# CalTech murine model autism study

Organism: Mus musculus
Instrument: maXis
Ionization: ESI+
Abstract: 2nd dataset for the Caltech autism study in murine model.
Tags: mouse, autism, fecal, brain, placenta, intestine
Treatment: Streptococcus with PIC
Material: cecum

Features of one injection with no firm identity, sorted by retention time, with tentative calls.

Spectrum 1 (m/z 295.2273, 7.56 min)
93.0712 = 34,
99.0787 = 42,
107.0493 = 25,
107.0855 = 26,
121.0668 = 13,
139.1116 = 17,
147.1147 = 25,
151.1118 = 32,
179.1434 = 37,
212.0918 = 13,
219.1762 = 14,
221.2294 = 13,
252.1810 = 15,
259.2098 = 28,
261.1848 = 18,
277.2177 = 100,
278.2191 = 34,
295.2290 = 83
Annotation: Ion formula C18H31O3+; adduct and structure open.

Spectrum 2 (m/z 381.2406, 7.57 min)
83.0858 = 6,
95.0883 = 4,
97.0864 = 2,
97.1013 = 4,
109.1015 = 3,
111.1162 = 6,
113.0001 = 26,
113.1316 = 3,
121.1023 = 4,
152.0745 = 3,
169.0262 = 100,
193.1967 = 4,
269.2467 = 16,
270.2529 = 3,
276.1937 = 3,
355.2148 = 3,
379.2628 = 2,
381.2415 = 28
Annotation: Candidate ion formulas, none certain: C18H38O6P+ (score 0.24, explains 77%). Small ions: 111.1162 C8H15+, 83.0858 C6H11+.

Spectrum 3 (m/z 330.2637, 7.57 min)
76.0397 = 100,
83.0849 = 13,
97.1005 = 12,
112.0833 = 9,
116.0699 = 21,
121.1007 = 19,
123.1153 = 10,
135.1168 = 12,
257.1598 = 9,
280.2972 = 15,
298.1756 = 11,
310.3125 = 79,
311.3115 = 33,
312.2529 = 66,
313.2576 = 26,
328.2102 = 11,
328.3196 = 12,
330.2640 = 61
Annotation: Likely formula C18H35NO4 ([M+H]+, ion C18H36NO4+). Likely class: Carboxylic acids and derivatives. (p = 0.93).
Fragment ions: m/z 76.0397 C2H6NO2+ | m/z 83.0849 C6H11+ | m/z 97.1005 C7H13+ | m/z 116.0699 C5H10NO2+ | m/z 121.1007 C9H13+ | m/z 135.1168 C10H15+ | m/z 312.2529 C18H34NO3+ (H2O lost) | m/z 330.2640 C18H36NO4+ precursor
Structure candidates for C18H35NO4 [M+H]+, most likely first: 0.30 3-hydroxyhexadecanoyl glycine, CCCCCCCCCCCCCC(O)CC(=O)NCC(=O)O | 0.70 other

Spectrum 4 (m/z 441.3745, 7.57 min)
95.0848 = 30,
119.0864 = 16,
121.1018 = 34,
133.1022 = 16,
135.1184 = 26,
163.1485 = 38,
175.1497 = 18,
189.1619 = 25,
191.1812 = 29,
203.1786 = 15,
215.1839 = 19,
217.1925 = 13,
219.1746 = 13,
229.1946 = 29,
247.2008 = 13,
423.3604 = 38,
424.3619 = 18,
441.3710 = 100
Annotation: Ion formula C30H49O2+; adduct and structure open.

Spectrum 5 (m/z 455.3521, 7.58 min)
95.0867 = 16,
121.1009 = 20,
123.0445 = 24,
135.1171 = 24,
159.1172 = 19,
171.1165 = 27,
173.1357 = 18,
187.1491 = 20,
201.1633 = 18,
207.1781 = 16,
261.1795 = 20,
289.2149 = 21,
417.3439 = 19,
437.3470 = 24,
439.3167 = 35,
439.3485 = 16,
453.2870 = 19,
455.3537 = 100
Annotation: Ion formula C30H47O3+; adduct and structure open.

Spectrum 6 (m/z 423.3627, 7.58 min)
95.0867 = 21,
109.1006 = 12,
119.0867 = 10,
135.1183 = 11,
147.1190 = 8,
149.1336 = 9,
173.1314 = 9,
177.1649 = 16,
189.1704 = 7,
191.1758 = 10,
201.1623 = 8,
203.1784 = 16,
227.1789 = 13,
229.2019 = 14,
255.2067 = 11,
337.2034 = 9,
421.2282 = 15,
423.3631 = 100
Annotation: Ion formula C30H47O+; adduct and structure open.

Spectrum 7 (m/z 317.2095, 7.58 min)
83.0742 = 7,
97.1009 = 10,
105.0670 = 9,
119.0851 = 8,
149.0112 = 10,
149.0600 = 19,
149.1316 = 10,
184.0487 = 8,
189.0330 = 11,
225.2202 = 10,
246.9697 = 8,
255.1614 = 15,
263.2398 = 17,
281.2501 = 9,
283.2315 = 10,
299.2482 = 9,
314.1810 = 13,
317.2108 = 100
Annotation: Ion formula C18H30NaO3+; adduct and structure open. This ion alone may not settle the call.

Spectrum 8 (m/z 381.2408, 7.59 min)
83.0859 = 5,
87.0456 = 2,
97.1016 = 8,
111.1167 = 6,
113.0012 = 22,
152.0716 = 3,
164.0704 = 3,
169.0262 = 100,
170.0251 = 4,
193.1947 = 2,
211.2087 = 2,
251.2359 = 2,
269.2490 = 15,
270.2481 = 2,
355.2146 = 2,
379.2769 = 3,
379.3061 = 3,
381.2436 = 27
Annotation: Candidate ion formulas, none certain: C18H38O6P+ (score 0.34, explains 64%). Small ions: 111.1167 C8H15+, 97.1016 C7H13+, 83.0859 C6H11+.

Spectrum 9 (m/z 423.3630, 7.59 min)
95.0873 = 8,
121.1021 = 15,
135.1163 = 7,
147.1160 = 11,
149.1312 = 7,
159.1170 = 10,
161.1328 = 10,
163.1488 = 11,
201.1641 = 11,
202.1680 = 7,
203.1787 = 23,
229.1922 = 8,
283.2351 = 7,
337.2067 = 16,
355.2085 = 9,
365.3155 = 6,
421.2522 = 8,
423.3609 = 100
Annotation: Ion formula C30H47O+; adduct and structure open.

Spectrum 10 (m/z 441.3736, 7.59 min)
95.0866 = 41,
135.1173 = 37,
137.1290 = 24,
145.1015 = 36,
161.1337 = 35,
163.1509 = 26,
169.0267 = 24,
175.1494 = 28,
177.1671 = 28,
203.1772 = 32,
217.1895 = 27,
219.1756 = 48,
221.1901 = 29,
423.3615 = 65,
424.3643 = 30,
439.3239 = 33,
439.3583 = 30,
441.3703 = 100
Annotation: Ion formula C30H49O2+; adduct and structure open.

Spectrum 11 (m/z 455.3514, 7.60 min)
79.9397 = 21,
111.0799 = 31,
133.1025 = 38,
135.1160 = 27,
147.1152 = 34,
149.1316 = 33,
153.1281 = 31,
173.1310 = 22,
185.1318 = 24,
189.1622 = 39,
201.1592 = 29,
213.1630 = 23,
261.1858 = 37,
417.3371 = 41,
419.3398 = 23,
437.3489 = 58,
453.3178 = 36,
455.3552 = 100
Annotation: Ion formula C30H47O3+; adduct and structure open.

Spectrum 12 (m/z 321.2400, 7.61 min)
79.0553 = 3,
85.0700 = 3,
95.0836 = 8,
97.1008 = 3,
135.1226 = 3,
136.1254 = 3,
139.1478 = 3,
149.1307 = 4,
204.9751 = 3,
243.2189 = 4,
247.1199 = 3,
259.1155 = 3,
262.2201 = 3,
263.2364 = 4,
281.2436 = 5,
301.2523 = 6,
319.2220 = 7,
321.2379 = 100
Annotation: Tentative composition C18H34NaO3+. A better scan would help confirm this.

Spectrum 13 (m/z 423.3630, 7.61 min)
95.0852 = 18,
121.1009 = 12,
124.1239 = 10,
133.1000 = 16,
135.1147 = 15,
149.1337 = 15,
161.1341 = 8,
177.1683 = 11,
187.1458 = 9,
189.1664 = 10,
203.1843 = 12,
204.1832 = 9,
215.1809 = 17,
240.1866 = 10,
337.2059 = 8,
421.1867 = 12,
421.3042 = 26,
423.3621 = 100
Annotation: Ion formula C30H47O+; adduct and structure open. A better scan would help confirm this.

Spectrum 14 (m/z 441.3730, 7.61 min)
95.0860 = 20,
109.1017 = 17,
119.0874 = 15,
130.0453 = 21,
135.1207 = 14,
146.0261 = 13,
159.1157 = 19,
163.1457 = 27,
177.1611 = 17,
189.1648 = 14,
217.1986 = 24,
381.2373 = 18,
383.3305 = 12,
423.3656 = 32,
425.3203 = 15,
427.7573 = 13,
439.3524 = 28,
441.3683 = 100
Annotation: Neutral losses: H2O to 423.3656. Small ions: 109.1017 C8H13+, 95.0860 C7H11+.

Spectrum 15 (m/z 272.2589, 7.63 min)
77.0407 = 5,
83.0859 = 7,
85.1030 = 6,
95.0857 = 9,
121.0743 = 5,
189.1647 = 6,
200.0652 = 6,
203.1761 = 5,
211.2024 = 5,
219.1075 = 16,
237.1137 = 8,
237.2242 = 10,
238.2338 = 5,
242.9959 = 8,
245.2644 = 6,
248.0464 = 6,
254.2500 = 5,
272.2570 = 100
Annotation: Tentative composition C16H34NO2+.
